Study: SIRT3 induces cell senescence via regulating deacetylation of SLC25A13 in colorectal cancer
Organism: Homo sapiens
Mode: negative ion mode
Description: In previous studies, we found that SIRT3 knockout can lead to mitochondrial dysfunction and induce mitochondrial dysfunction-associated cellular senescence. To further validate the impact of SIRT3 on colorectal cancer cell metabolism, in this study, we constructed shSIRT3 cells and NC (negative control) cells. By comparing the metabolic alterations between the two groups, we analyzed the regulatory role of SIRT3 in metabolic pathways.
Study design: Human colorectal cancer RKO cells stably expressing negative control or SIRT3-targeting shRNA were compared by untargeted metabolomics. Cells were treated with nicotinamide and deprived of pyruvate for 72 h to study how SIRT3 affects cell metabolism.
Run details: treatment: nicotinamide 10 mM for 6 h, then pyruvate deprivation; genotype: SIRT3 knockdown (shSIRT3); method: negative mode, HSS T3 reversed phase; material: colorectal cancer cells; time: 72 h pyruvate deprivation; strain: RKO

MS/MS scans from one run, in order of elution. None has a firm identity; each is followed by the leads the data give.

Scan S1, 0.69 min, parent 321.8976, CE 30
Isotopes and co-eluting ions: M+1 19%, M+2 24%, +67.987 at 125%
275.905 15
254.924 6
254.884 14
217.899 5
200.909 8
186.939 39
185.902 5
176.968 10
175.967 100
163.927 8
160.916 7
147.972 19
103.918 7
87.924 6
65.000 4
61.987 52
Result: Reads as inorganic or metal-containing ion.

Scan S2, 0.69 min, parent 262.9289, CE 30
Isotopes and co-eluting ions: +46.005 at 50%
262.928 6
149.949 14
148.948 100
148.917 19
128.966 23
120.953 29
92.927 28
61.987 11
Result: Reads as inorganic or metal-containing ion.

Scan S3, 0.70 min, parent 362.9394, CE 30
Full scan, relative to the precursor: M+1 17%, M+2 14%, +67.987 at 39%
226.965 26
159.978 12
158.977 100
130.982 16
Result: Reads as inorganic or metal-containing ion.
